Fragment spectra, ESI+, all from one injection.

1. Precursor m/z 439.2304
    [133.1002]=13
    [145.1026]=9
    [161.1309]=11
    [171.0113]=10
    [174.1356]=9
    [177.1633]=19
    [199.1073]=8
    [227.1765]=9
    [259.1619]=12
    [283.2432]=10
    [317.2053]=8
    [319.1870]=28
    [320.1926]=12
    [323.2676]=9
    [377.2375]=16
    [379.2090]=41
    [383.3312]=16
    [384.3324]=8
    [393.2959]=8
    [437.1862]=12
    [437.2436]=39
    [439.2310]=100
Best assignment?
Losses from the precursor: C2H4O2 to 379.2090. By mass alone: 161.1309 C12H17+, 133.1002 C10H13+. No confident formula. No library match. RT = 5.7 min

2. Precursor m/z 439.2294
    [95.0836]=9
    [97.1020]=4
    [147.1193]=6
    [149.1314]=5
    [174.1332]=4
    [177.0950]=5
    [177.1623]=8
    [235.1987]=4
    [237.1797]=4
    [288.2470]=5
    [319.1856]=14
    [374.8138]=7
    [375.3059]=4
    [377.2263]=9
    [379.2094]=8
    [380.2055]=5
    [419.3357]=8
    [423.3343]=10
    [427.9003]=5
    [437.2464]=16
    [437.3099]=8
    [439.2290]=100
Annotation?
Ion formula probably C21H36NaO8+. This scan alone may not settle the call. RT = 5.7 min

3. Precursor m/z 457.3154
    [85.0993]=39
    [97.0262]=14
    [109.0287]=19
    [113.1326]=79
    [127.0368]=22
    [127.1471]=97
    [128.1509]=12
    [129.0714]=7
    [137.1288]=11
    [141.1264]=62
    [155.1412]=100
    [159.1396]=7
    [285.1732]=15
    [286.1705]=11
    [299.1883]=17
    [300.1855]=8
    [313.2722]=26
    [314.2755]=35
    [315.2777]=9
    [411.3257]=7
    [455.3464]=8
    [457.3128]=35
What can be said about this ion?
By mass alone: 127.1471 C9H19+, 113.1326 C8H17+, 109.0287 C6H5O2+, 85.0993 C6H13+. No confident formula. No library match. RT = 5.7 min

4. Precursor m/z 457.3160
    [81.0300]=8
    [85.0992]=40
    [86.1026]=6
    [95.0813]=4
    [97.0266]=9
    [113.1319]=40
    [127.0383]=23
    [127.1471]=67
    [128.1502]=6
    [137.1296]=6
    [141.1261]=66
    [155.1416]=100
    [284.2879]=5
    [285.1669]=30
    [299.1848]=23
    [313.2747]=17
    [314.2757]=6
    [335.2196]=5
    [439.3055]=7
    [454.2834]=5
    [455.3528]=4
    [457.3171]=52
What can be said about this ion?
By mass alone: 127.1471 C9H19+, 113.1319 C8H17+. Formula candidates: C26H41N4O3+ 0.27. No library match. RT = 5.7 min

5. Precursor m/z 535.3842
    [97.0995]=10 C7H13+
    [113.0591]=15 C6H9O2+
    [115.0372]=11 C5H7O3+
    [121.1000]=15 C9H13+
    [125.0593]=9 C7H9O2+
    [129.0541]=6 C6H9O3+
    [137.1305]=10 C10H17+
    [139.0742]=8 C8H11O2+
    [161.1328]=16
    [163.1472]=100 C12H19+
    [164.1478]=17
    [177.1627]=7 C13H21+
    [181.1575]=71 C12H21O+
    [187.1453]=8 C14H19+
    [205.1585]=20 C14H21O+
    [223.1678]=97 C14H23O2+
    [224.1742]=9
    [241.1783]=78 C14H25O3+
    [242.1802]=14
    [259.1895]=84 C14H27O4+
    [260.1939]=10
    [277.2004]=40 C14H29O5+
Identity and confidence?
Ion formula probably C28H55O9+. Another ion of the same compound would help confirm this. (p = 0.57). RT = 5.7 min

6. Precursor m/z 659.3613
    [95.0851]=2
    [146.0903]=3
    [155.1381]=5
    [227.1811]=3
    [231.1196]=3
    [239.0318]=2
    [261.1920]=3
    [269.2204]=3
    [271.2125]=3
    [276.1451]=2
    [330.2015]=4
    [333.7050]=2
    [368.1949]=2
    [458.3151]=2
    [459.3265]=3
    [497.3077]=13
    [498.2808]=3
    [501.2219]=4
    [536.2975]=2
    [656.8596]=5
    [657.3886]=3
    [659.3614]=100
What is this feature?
Losses from the precursor: C6H10O5 to 497.3077. By mass alone: 146.0903 C5H12N3O2+, 95.0851 C7H11+. No confident formula. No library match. RT = 5.7 min

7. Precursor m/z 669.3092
    [117.0677]=4
    [130.0770]=4
    [143.0855]=3 C11H11+
    [145.1050]=5
    [147.1153]=6 C11H15+
    [157.1020]=5
    [171.1148]=7 C13H15+
    [185.1318]=6 C14H17+
    [213.1626]=3 C16H21+
    [227.1788]=33 C17H23+
    [287.1954]=7 C17H28NaO2+
    [369.1963]=4
    [429.2279]=6 C18H37O11+
    [489.2531]=11 C20H41O13+
    [549.2681]=16 C29H41O10+
    [550.2675]=4
    [551.3230]=3
    [607.3039]=3 C30H48NaO11+
    [609.2875]=25
    [610.2938]=9
    [667.3413]=13
    [669.3078]=100 C31H50NaO14+ precursor
What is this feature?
Ion formula probably C31H50NaO14+. This scan alone may not settle the call. (p = 0.74). RT = 5.8 min

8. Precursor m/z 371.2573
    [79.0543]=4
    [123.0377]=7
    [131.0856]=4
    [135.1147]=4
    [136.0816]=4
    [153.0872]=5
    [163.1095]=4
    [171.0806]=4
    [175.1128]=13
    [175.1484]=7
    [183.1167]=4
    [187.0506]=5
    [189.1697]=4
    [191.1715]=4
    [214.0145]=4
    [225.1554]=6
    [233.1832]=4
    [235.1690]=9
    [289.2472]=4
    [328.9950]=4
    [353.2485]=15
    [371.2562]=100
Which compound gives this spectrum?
Composition C24H35O3+; not identified further. RT = 5.8 min

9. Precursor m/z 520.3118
    [121.0976]=20
    [133.1000]=32 C10H13+
    [161.1299]=26 C12H17+
    [163.1453]=26
    [181.1559]=32 C12H21O+
    [203.1784]=62 C15H23+
    [204.1831]=20
    [205.1590]=18
    [223.1706]=31
    [241.1850]=24
    [259.1926]=19
    [263.2009]=26
    [264.2029]=18
    [323.2256]=61
    [343.2192]=19
    [381.2650]=20
    [383.2495]=31
    [403.2473]=42 C24H35O5+
    [441.2826]=33 C24H41O7+
    [443.2611]=100 C23H39O8+
    [444.2736]=21 C19H42NO10+
    [463.2627]=26
Best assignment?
Composition C25H46NO10+; not identified further. This scan alone may not settle the call. (p = 0.94). RT = 5.8 min

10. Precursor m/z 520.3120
    [121.1020]=13
    [133.1014]=21 C10H13+
    [147.1139]=14
    [161.1312]=14 C12H17+
    [163.1467]=20 C12H19+
    [175.1486]=13
    [203.1793]=100 C15H23+
    [204.1783]=25
    [243.2121]=15
    [261.2253]=15
    [263.1988]=32 C17H27O2+
    [264.2067]=14
    [323.2202]=27 C19H31O4+
    [381.2607]=14 C22H37O5+
    [383.2440]=45
    [384.2490]=22
    [403.2530]=16
    [441.2798]=22 C24H41O7+
    [443.2674]=71
    [463.2575]=14
    [518.3408]=18
    [520.3191]=30
What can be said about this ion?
Composition C25H46NO10+; not identified further. This scan alone may not settle the call. (p = 0.93). RT = 5.8 min

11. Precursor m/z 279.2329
    [79.0537]=19 C6H7+
    [81.0693]=71 C6H9+
    [93.0673]=22
    [95.0847]=87 C7H11+
    [109.0994]=21 C8H13+
    [111.1166]=17 C8H15+
    [117.0678]=15 C9H9+
    [119.0879]=27
    [121.1044]=25
    [123.1145]=44
    [131.0843]=15 C10H11+
    [137.1328]=56
    [149.1321]=14 C11H17+
    [151.1492]=13
    [163.1110]=16 C11H15O+
    [177.1278]=17
    [179.1444]=16
    [195.1350]=19 C12H19O2+
    [209.1546]=32
    [223.1659]=29 C14H23O2+
    [261.2224]=20
    [279.2297]=100 C18H31O2+ precursor
Best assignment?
Composition C18H31O2+; not identified further. (p = 1.00). RT = 5.9 min

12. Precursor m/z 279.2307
    [81.0684]=50 C6H9+
    [95.0835]=48 C7H11+
    [105.0678]=7 C8H9+
    [109.0634]=11 C7H9O+
    [109.0997]=25 C8H13+
    [113.0611]=6
    [121.1024]=6
    [123.1136]=11
    [131.0856]=8 C10H11+
    [133.0637]=5 C9H9O+
    [133.1017]=8
    [135.1172]=7
    [137.1310]=21 C10H17+
    [147.1133]=5
    [151.1444]=5
    [195.1346]=15
    [205.1537]=5
    [209.1530]=11 C13H21O2+
    [210.1557]=5
    [223.1634]=7
    [261.2230]=13
    [279.2285]=100 C18H31O2+ precursor
Identity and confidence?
Probably FA 18:3, C18H30O2, as [M+H]+. (p = 0.79). RT = 5.9 min

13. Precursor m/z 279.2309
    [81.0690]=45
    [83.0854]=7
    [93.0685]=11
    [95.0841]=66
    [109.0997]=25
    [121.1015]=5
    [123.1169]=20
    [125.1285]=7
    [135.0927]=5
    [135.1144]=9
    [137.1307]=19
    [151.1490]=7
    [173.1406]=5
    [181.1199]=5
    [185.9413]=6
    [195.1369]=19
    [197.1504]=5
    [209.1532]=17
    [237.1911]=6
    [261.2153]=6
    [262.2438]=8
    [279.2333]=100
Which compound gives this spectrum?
Formula candidates: C18H31O2+ 0.77. If C18H31O2+: fragments: 209.1532 C13H21O2+, 195.1369 C12H19O2+, 181.1199 C11H17O2+, 137.1307 C10H17+, 123.1169 C9H15+, 121.1015 C9H13+, 109.0997 C8H13+, 95.0841 C7H11+, 93.0685 C7H9+, 83.0854 C6H11+, 81.0690 C6H9+. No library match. RT = 5.9 min

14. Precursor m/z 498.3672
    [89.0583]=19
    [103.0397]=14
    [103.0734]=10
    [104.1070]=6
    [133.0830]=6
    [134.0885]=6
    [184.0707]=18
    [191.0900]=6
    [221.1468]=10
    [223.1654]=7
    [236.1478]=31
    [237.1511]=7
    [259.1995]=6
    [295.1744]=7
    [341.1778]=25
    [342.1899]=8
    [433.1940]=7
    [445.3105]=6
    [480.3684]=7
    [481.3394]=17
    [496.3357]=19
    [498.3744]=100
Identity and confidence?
Losses from the precursor: NH3 to 481.3394. By mass alone: 104.1070 C5H14NO+, 89.0583 C4H9O2+. Possible markers: 104.1070 (choline), 89.0583 (polyethylene glycol unit). No confident formula. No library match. RT = 5.9 min

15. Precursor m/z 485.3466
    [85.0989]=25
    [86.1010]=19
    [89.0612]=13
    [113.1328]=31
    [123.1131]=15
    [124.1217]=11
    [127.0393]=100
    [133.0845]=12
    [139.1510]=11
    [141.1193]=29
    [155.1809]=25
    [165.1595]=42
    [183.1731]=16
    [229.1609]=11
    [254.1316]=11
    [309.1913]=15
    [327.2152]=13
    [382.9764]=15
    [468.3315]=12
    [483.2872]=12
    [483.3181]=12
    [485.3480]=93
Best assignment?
By mass alone: 113.1328 C8H17+. No confident formula. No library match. RT = 5.9 min

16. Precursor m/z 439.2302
    [87.0428]=7 C4H7O2+
    [89.0591]=5 C4H9O2+
    [93.0704]=4 C7H9+
    [121.1007]=15 C9H13+
    [133.0831]=4
    [133.0998]=4 C10H13+
    [135.1212]=4
    [141.1620]=5 C10H21+
    [145.0945]=3
    [147.1166]=3 C11H15+
    [149.0921]=3 C8H14NaO+
    [161.1334]=4
    [177.1091]=12
    [177.1617]=33 C13H21+
    [317.2072]=4
    [319.1888]=7 C19H27O4+
    [377.2235]=5
    [379.2115]=12 C21H31O6+
    [380.2090]=3
    [437.2548]=14
    [437.3408]=5
    [439.2284]=100 C21H36NaO8+ precursor
Which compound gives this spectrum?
Ion formula probably C21H36NaO8+. This scan alone may not settle the call. (p = 0.88). RT = 5.9 min

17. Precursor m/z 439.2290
    [81.0700]=4 C6H9+
    [87.0442]=3 C4H7O2+
    [89.0571]=5
    [97.0980]=3
    [103.0361]=10
    [121.0980]=7
    [135.1139]=9
    [138.1387]=3
    [165.1234]=4 C9H18NaO+
    [167.1448]=4
    [177.1618]=20 C13H21+
    [179.1641]=3
    [263.1727]=3
    [293.2551]=3
    [297.1582]=5
    [299.2883]=3
    [317.2027]=4
    [319.1901]=3 C19H27O4+
    [379.2090]=22
    [423.3389]=8
    [437.2466]=7
    [439.2290]=100 C21H36NaO8+ precursor
Best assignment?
Ion formula probably C21H36NaO8+. (p = 0.80). RT = 5.9 min

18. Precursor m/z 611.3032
    [81.0707]=3
    [119.0845]=4 C9H11+
    [122.1041]=4
    [133.0956]=4
    [147.1162]=3 C11H15+
    [161.1300]=3
    [187.1484]=5
    [229.1926]=13
    [369.2466]=3 C17H37O8+
    [371.2225]=12 C16H35O9+
    [372.2215]=4
    [429.2652]=6 C19H41O10+
    [431.2406]=13
    [490.2741]=3
    [491.2606]=16
    [549.2998]=10 C28H46NaO9+
    [550.3169]=4
    [551.2823]=29
    [552.2845]=10
    [608.3043]=7
    [609.3197]=41
    [611.3042]=100 C29H48NaO12+ precursor
What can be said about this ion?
Ion formula probably C29H48NaO12+. This scan alone may not settle the call. (p = 0.80). RT = 5.9 min

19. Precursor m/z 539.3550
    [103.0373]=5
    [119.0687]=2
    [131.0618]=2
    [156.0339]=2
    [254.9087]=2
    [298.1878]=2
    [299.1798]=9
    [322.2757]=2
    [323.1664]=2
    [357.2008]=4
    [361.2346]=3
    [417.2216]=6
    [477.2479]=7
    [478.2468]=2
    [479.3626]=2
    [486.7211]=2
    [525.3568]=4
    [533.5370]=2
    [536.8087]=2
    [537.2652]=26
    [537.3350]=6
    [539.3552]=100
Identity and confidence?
By mass alone: 119.0687 C5H11O3+, 103.0373 C4H7O3+. No confident formula. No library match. RT = 5.9 min

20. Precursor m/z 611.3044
    [95.0847]=2 C7H11+
    [121.0996]=2 C9H13+
    [131.0843]=3 C10H11+
    [133.0837]=2 C6H13O3+
    [147.1160]=4 C11H15+
    [159.1165]=3 C12H15+
    [161.1320]=2 C12H17+
    [163.1499]=2
    [173.1309]=2 C13H17+
    [174.1343]=2
    [229.1936]=6 C17H25+
    [371.2188]=6 C21H32NaO4+
    [371.2535]=2
    [431.2421]=7 C18H39O11+
    [489.2775]=2
    [491.2611]=12
    [492.2555]=5
    [549.3038]=4
    [551.2823]=20
    [552.2903]=5
    [609.3226]=27
    [611.3043]=100 C29H48NaO12+ precursor
What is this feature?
Ion formula probably C29H48NaO12+. This scan alone may not settle the call. (p = 0.81). RT = 5.9 min

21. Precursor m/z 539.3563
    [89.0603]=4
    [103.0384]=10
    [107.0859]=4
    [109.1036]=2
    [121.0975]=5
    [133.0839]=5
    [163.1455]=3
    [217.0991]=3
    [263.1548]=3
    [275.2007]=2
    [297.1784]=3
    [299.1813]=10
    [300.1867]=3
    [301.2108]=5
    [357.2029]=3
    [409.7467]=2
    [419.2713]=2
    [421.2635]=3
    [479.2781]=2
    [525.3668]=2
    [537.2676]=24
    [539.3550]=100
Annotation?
By mass alone: 107.0859 C8H11+, 103.0384 C4H7O3+, 89.0603 C4H9O2+. Possible markers: 89.0603 (polyethylene glycol unit). No confident formula. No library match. RT = 5.9 min

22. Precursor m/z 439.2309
    [83.0096]=4 C2H4NaO2+
    [87.0418]=3
    [93.0675]=5
    [103.0375]=6 C4H7O3+
    [109.0980]=3
    [121.0999]=8 C9H13+
    [125.1273]=3
    [145.0982]=3
    [165.1113]=2 C7H17O4+
    [177.1637]=32 C13H21+
    [191.0923]=6
    [259.1700]=4
    [261.2238]=4
    [266.2818]=7
    [267.2828]=3
    [293.2250]=3
    [297.1541]=8 C12H25O8+
    [319.1574]=4
    [319.1908]=4
    [379.2094]=26 C21H31O6+
    [437.2483]=11
    [439.2289]=100 C21H36NaO8+ precursor
Best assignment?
Ion formula probably C21H36NaO8+. This scan alone may not settle the call. (p = 0.84). RT = 5.9 min

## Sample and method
Source: Homo sapiens
Mass spectrometer: maXis impact HD
Method: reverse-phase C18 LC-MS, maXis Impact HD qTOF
Material: stool (fecal swab)
Extract: 90% ethanol-water
Study: American Gut Phase 1 - Metabolomics
